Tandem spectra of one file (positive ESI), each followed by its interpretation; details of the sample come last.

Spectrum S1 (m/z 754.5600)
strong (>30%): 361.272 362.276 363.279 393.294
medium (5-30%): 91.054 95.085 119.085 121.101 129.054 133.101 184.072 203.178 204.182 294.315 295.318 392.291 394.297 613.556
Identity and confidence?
By mass alone: 133.101 C10H13+, 121.101 C9H13+, 119.085 C9H11+, 95.085 C7H11+, 91.054 C7H7+. No formula scored well. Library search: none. Retention time: 59.8 min.

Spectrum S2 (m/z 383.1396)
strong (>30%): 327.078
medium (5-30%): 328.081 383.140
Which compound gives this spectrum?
Tentatively (2-tert-butylphenyl) diphenyl phosphate, CC(C)(C)c1ccccc1OP(=O)(Oc1ccccc1)Oc1ccccc1 or a related isomer (C22H23O4P, [M+H]+). Retention time: 59.8 min.
Fragment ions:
m/z 327.078 C18H16O4P+ loss of C4H8
m/z 383.140 C22H24O4P+ (precursor)
Ranked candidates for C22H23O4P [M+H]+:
(2-tert-butylphenyl) diphenyl phosphate, CC(C)(C)c1ccccc1OP(=O)(Oc1ccccc1)Oc1ccccc1, p=21%
(4-tert-butylphenyl) diphenyl phosphate, CC(C)(C)c1ccc(OP(=O)(Oc2ccccc2)Oc2ccccc2)cc1, p=21%
none of these, p=58%

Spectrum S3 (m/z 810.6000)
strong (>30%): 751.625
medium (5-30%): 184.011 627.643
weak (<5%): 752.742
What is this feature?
Tentative composition C46H85NO8P+. Much of the strong signal is not assigned to this ion. Retention time: 59.9 min.

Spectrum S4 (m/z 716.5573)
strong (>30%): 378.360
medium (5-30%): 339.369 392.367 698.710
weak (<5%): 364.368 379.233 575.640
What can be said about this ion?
The ion is C40H79NO7P+. This scan alone may not settle the call. Much of the strong signal is not assigned to this ion. Retention time: 60.2 min.

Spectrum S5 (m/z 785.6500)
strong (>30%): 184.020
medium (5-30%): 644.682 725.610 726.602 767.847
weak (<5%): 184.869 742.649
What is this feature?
Tentative composition C45H90N2O6P+. This scan alone may not settle the call. Retention time: 60.3 min.

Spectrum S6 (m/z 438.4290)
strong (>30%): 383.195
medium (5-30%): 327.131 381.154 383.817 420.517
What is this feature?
Tentative composition C28H56NO2+. This scan alone may not settle the call. Much of the strong signal is not assigned to this ion. Retention time: 60.3 min.

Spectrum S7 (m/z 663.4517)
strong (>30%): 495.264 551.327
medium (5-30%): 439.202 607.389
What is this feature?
[M+H]+ of C42H63O4P; probably Tris(2,4-di-tert-butylphenyl)phosphate, CC(C)(C)c1ccc(OP(=O)(Oc2ccc(C(C)(C)C)cc2C(C)(C)C)Oc2ccc(C(C)(C)C)cc2C(C)(C)C)c(C(C)(C)C)c1 or a near isomer. Class: Organic phosphoric acids and derivatives. Retention time: 60.5 min.
Fragment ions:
m/z 439.202 C26H32O4P+
m/z 495.264 C30H40O4P+
m/z 551.327 C34H48O4P+
m/z 607.389 C38H56O4P+ loss of C4H8
Ranked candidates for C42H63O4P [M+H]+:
Tris(2,4-di-tert-butylphenyl)phosphate, CC(C)(C)c1ccc(OP(=O)(Oc2ccc(C(C)(C)C)cc2C(C)(C)C)Oc2ccc(C(C)(C)C)cc2C(C)(C)C)c(C(C)(C)C)c1, p=40%
tris(3,5-ditert-butylphenyl) phosphate, CC(C)(C)c1cc(OP(=O)(Oc2cc(C(C)(C)C)cc(C(C)(C)C)c2)Oc2cc(C(C)(C)C)cc(C(C)(C)C)c2)cc(C(C)(C)C)c1, p=4%
none of these, p=56%

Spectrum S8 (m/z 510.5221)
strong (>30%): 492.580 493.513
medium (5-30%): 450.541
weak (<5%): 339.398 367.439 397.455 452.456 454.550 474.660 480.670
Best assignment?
Tentative composition C33H68NO2+. This scan alone may not settle the call. Retention time: 60.5 min.

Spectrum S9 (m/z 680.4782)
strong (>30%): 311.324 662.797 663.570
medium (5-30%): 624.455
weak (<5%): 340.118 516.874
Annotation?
Tentative composition C42H67NO4P+. Another ion of the same compound would help confirm this. Much of the strong signal is not assigned to this ion. Retention time: 60.6 min.

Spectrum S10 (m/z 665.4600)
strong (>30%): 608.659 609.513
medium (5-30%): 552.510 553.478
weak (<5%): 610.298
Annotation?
Tentative composition C42H64O4P+. What was isolated is the M+2 isotope of that ion. Retention time: 60.6 min.

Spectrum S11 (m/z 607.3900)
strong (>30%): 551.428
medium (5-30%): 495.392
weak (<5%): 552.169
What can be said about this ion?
Tentative composition C38H56O4P+. This scan alone may not settle the call. Much of the strong signal is not assigned to this ion. Retention time: 60.6 min.

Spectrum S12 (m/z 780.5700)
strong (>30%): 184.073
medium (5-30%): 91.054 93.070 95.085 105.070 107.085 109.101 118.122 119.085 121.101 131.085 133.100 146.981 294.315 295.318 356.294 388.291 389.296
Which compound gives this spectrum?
By mass alone: 133.100 C10H13+, 131.085 C10H11+, 121.101 C9H13+, 119.085 C9H11+, 118.122 C6H16NO+, 109.101 C8H13+, 107.085 C8H11+, 105.070 C8H9+, 95.085 C7H11+, 93.070 C7H9+, 91.054 C7H7+. No formula scored well. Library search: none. Retention time: 60.6 min.

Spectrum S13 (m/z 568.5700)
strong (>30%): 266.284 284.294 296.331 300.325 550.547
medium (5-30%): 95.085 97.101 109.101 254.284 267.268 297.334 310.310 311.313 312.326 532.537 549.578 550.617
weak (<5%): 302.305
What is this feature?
Reads as inorganic or metal-containing ion. This scan alone may not settle the call. Retention time: 60.8 min.

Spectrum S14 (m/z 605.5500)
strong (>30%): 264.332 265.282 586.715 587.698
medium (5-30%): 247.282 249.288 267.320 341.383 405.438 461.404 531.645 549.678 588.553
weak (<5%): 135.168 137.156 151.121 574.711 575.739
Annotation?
The ion is C39H73O4+. This scan alone may not settle the call. Retention time: 60.9 min.

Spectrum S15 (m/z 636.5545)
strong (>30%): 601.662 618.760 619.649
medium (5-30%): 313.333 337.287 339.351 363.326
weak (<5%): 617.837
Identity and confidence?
Reads as inorganic or metal-containing ion. Retention time: 60.9 min.

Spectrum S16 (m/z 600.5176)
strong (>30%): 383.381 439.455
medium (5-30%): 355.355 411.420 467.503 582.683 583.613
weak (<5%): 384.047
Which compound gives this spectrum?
The ion is C35H70NO6+. This scan alone may not settle the call. Much of the strong signal is not assigned to this ion. Retention time: 60.9 min.

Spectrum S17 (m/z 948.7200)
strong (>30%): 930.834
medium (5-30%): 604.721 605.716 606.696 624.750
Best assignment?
Tentative composition C52H100NO13+. What was isolated is the M+2 isotope of that ion. Retention time: 61.0 min.

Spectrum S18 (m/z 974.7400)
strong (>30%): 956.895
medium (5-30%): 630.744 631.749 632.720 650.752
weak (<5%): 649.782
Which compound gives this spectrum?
Tentative composition C54H102NO13+. What was isolated is the M+2 isotope of that ion. Retention time: 61.0 min.

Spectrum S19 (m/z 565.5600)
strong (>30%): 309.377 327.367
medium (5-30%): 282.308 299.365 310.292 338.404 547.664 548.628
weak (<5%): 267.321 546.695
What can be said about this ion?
The ion is C36H73N2O2+. This scan alone may not settle the call. Much of the strong signal is not assigned to this ion. Retention time: 61.0 min.

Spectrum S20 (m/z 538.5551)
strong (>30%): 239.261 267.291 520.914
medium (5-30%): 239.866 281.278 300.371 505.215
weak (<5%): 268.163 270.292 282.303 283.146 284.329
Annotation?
Ion C35H72NO2+, likely [M+H]+ of C35H71NO2; structure open. This scan alone may not settle the call. Retention time: 61.1 min.

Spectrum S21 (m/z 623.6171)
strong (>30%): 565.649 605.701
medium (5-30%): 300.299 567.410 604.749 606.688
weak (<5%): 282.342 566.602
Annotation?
Reads as inorganic or metal-containing ion. This scan alone may not settle the call. Retention time: 61.1 min.

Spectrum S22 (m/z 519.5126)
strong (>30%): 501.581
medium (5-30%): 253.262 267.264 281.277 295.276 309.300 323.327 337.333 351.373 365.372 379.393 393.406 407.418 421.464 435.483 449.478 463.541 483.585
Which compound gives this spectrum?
Tentative composition C35H67O2+. This scan alone may not settle the call. Much of the strong signal is not assigned to this ion. Retention time: 61.2 min.

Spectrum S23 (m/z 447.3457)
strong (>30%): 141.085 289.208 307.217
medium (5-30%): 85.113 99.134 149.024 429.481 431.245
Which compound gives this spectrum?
Tentative composition C28H47O4+. This scan alone may not settle the call. Much of the strong signal is not assigned to this ion. Retention time: 61.2 min.

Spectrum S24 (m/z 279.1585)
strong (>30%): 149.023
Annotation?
Ion C16H23O4+, likely [M+H]+ of C16H22O4; structure open. Class: Benzene and substituted derivatives. This scan alone may not settle the call. Retention time: 61.2 min.
Fragment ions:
m/z 149.023 C8H5O3+
Ranked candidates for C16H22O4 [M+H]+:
Dibutyl phthalate, CCCCOC(=O)c1ccccc1C(=O)OCCCC, p=27%
Diisobutyl phthalate, CC(C)COC(=O)c1ccccc1C(=O)OCC(C)C, p=6%
Octyl hydrogen phthalate, CCCCCCCCOC(=O)c1ccccc1C(=O)O, p=6%
none of these, p=61%

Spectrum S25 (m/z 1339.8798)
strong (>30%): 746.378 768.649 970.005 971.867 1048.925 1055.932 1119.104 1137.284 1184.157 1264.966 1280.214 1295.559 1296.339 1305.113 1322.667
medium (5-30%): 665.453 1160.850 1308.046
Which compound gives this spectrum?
Tentative composition C68H127N2O23+. Another ion of the same compound would help confirm this. Much of the strong signal is not assigned to this ion. Retention time: 61.3 min.

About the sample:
Organism: Homo sapiens
MS platform: LTQ Orbitrap Velos
This injection: material: primary lung fibroblasts; treatment: mock infection (control); time: 48 h; method: lipidomics LC-MS/MS, HSST3 column, positive mode
Title: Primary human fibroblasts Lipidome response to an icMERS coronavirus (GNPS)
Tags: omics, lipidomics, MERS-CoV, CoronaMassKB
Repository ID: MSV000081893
